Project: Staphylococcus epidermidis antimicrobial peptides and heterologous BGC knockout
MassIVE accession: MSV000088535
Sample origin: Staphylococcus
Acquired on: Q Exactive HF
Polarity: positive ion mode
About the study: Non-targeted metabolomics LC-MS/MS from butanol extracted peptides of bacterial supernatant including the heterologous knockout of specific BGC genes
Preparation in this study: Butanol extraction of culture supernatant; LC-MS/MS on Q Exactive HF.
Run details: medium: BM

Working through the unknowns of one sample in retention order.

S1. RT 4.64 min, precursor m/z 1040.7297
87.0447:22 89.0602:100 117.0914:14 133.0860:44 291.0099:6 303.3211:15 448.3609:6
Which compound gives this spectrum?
Ion formula probably C50H106NO20+. (p = 0.65).
Fragment ions: 87.0447 C4H7O2+; 89.0602 C4H9O2+; 117.0914 C6H13O2+; 133.0860 C6H13O3+
Ranked candidates for C50H102O20 [M+NH4]+: CCCCCCCCCCCCOCCOCCOCCOCCOCCOCCOCCOCCOCCOCCOCCOCCOCCOCCOCCOCCOCCOCCOCCO (52%); other (48%)

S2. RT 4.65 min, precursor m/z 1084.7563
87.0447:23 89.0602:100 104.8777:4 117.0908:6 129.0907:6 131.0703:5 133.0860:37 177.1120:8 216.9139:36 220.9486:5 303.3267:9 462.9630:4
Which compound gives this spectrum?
[M+NH4]+ of C52H106O21; a weak lead is CCCCCCCCCCCCOCCOCCOCCOCCOCCOCCOCCOCCOCCOCCOCCOCCOCCOCCOCCOCCOCCOCCOCCOCCO or something close to it. (p = 0.50).
Fragment ions: 87.0447 C4H7O2+; 89.0602 C4H9O2+; 117.0908 C6H13O2+; 129.0907 C7H13O2+; 131.0703 C6H11O3+; 133.0860 C6H13O3+; 177.1120 C8H17O4+
Ranked candidates for C52H106O21 [M+NH4]+: CCCCCCCCCCCCOCCOCCOCCOCCOCCOCCOCCOCCOCCOCCOCCOCCOCCOCCOCCOCCOCCOCCOCCOCCO (43%); other (57%)

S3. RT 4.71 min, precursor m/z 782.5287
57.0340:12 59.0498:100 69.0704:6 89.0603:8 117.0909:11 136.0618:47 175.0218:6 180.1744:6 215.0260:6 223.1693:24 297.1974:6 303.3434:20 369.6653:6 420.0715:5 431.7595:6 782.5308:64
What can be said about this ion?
Low-mass fragments fit 136.0618 C5H6N5+, 117.0909 C6H13O2+, 89.0603 C4H9O2+, 69.0704 C5H9+, 59.0498 C3H7O+, 57.0340 C3H5O+.

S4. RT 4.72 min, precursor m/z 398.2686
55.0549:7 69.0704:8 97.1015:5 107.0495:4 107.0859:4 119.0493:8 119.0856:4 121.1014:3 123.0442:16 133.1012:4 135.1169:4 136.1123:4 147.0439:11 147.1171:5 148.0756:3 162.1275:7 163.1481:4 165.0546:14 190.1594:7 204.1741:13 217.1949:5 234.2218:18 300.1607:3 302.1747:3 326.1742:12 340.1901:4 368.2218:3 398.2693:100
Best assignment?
Ion formula probably C25H36NO3+. (p = 0.86).
Fragment ions: 55.0549 C4H7+; 69.0704 C5H9+; 97.1015 C7H13+; 107.0495 C7H7O+; 107.0859 C8H11+; 119.0493 C8H7O+; 119.0856 C9H11+; 121.1014 C9H13+; 123.0442 C7H7O2+; 133.1012 C10H13+; 135.1169 C10H15+; 136.1123 C9H14N+; 147.0439 C9H7O2+; 147.1171 C11H15+; 148.0756 C9H10NO+; 162.1275 C11H16N+; 163.1481 C12H19+; 165.0546 C9H9O3+; 190.1594 C13H20N+; 217.1949 C16H25+ (C9H11NO3 lost); 234.2218 C16H28N+ (C9H8O3 lost); 300.1607 C18H22NO3+ (C7H14 lost); 398.2693 C25H36NO3+ precursor

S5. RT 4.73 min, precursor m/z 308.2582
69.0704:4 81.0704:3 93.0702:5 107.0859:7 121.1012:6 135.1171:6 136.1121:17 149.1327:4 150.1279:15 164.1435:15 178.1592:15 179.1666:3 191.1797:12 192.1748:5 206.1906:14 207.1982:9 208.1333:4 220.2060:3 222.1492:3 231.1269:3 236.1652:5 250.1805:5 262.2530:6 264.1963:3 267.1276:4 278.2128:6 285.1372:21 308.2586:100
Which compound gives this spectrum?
Composition C19H34NO2+; not identified further. (p = 0.99).
Fragment ions: 69.0704 C5H9+; 81.0704 C6H9+; 93.0702 C7H9+; 107.0859 C8H11+; 121.1012 C9H13+ (C10H21NO2 lost); 135.1171 C10H15+ (C9H19NO2 lost); 136.1121 C9H14N+ (C10H20O2 lost); 149.1327 C11H17+ (C8H17NO2 lost); 150.1279 C10H16N+ (C9H18O2 lost); 164.1435 C11H18N+ (C8H16O2 lost); 178.1592 C12H20N+ (C7H14O2 lost); 191.1797 C14H23+ (C5H11NO2 lost); 192.1748 C13H22N+ (C6H12O2 lost); 206.1906 C14H24N+ (C5H10O2 lost); 208.1333 C12H18NO2+ (C7H16 lost); 220.2060 C15H26N+ (C4H8O2 lost); 222.1492 C13H20NO2+ (C6H14 lost); 236.1652 C14H22NO2+ (C5H12 lost); 250.1805 C15H24NO2+ (C4H10 lost); 262.2530 C18H32N+ (CH2O2 lost); 264.1963 C16H26NO2+ (C3H8 lost); 278.2128 C17H28NO2+ (C2H6 lost); 308.2586 C19H34NO2+ precursor

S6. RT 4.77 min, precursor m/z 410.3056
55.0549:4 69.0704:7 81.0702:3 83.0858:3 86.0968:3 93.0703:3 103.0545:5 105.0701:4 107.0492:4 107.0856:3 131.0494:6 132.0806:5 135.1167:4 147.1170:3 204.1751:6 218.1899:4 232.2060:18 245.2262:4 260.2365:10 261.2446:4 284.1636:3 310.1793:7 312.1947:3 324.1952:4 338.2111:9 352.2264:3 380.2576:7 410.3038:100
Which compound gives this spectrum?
Low-mass fragments fit 147.1170 C11H15+, 107.0856 C8H11+, 107.0492 C7H7O+, 105.0701 C8H9+, 103.0545 C8H7+, 93.0703 C7H9+, 86.0968 C5H12N+, 83.0858 C6H11+, 81.0702 C6H9+, 69.0704 C5H9+, 55.0549 C4H7+.

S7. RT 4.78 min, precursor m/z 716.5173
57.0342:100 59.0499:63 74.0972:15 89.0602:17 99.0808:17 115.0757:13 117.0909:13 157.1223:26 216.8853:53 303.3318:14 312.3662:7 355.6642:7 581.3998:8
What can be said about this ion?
Ion formula probably C35H74NO13+. (p = 0.66).
Fragment ions: 57.0342 C3H5O+; 59.0499 C3H7O+; 89.0602 C4H9O2+; 99.0808 C6H11O+; 115.0757 C6H11O2+; 117.0909 C6H13O2+; 157.1223 C9H17O2+

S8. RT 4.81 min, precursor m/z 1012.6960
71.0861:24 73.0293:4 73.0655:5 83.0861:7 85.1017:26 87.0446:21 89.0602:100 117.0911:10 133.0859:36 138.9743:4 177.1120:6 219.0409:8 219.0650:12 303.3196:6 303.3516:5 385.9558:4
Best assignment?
[M+NH4]+ of C48H98O20; a weak lead is CCCCCCCCCCOCCOCCOCCOCCOCCOCCOCCOCCOCCOCCOCCOCCOCCOCCOCCOCCOCCOCCOCCO or something close to it. (p = 0.50).
Fragment ions: 71.0861 C5H11+; 73.0293 C3H5O2+; 73.0655 C4H9O+; 83.0861 C6H11+; 85.1017 C6H13+; 87.0446 C4H7O2+; 89.0602 C4H9O2+; 117.0911 C6H13O2+; 133.0859 C6H13O3+; 177.1120 C8H17O4+; 219.0650 C12H11O4+
Ranked candidates for C48H98O20 [M+NH4]+: CCCCCCCCCCOCCOCCOCCOCCOCCOCCOCCOCCOCCOCCOCCOCCOCCOCCOCCOCCOCCOCCOCCO (28%); other (72%)

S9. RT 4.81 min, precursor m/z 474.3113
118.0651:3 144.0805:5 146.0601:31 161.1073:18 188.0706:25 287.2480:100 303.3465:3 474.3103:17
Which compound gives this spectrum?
Low-mass fragments fit 161.1073 C10H13N2+, 146.0601 C9H8NO+.

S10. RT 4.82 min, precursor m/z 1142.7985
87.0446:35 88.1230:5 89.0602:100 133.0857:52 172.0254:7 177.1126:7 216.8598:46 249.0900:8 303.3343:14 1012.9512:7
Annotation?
Low-mass fragments fit 89.0602 C4H9O2+, 87.0446 C4H7O2+.

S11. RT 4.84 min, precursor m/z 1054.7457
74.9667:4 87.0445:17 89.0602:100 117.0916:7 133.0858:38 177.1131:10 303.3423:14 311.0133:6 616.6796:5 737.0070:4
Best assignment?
Low-mass fragments fit 133.0858 C6H13O3+, 117.0916 C6H13O2+, 89.0602 C4H9O2+, 87.0445 C4H7O2+.

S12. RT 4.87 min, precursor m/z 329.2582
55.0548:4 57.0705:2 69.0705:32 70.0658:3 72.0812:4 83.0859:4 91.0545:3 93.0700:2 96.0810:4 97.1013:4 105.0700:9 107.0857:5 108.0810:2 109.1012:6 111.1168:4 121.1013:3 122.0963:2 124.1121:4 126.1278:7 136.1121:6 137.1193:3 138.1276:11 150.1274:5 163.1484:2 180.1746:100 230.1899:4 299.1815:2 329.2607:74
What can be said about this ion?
Low-mass fragments fit 138.1276 C9H16N+, 136.1121 C9H14N+, 126.1278 C8H16N+, 109.1012 C8H13+, 105.0700 C8H9+, 69.0705 C5H9+.

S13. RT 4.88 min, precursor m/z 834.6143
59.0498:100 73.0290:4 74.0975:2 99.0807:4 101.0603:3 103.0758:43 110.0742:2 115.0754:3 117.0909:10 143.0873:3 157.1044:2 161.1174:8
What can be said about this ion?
Low-mass fragments fit 161.1174 C8H17O3+, 117.0909 C6H13O2+, 103.0758 C5H11O2+.

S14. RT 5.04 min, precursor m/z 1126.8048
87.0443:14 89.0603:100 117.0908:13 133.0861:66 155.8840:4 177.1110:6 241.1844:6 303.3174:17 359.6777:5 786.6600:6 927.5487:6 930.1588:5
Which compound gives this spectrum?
Low-mass fragments fit 133.0861 C6H13O3+, 117.0908 C6H13O2+, 89.0603 C4H9O2+, 87.0443 C4H7O2+.

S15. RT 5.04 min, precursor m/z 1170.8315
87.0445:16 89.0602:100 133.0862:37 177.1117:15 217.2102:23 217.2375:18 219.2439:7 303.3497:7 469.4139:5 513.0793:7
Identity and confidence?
Low-mass fragments fit 133.0862 C6H13O3+, 89.0602 C4H9O2+, 87.0445 C4H7O2+.

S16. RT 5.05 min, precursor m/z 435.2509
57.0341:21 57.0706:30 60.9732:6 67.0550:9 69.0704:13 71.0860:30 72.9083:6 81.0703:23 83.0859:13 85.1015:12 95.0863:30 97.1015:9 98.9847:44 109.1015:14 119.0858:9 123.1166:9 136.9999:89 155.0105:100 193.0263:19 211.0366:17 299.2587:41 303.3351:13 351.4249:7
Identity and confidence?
Tentatively the lipid LPG 15:0 (C21H43O9P, [M+H-2H2O]+). (p = 0.64).
Fragment ions: 57.0341 C3H5O+; 57.0706 C4H9+; 67.0550 C5H7+; 69.0704 C5H9+; 71.0860 C5H11+; 81.0703 C6H9+; 83.0859 C6H11+; 85.1015 C6H13+; 95.0863 C7H11+; 97.1015 C7H13+; 98.9847 H4O4P+; 109.1015 C8H13+; 119.0858 C9H11+; 123.1166 C9H15+; 136.9999 C3H6O4P+; 155.0105 C3H8O5P+; 193.0263 C6H10O5P+; 211.0366 C6H12O6P+; 299.2587 C18H35O3+ (C3H5O4P lost)

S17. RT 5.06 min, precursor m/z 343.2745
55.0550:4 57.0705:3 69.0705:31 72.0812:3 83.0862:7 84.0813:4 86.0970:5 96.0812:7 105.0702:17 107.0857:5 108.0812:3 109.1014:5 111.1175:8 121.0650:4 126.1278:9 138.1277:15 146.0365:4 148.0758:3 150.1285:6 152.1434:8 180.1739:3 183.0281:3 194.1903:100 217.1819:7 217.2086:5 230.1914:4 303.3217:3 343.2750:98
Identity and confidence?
Ion formula probably C22H35N2O+. (p = 0.57).
Fragment ions: 69.0705 C5H9+; 83.0862 C6H11+; 84.0813 C5H10N+; 86.0970 C5H12N+; 96.0812 C6H10N+; 105.0702 C8H9+; 107.0857 C8H11+; 109.1014 C8H13+; 111.1175 C8H15+; 126.1278 C8H16N+; 138.1277 C9H16N+; 150.1285 C10H16N+ (C12H19NO lost); 152.1434 C10H18N+ (C12H17NO lost); 194.1903 C13H24N+ (C9H11NO lost); 343.2750 C22H35N2O+ precursor

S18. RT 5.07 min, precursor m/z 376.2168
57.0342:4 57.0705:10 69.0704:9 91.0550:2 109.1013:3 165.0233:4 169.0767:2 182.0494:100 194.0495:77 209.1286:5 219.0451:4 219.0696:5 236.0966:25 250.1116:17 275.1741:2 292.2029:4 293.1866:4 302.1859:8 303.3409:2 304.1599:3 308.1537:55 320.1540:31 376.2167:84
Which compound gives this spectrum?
Neutral losses: C4H8 to 320.1540. Low-mass fragments fit 69.0704 C5H9+.

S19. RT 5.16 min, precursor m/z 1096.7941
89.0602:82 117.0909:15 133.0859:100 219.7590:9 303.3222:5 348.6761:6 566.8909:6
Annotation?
Low-mass fragments fit 133.0859 C6H13O3+, 117.0909 C6H13O2+, 89.0602 C4H9O2+.
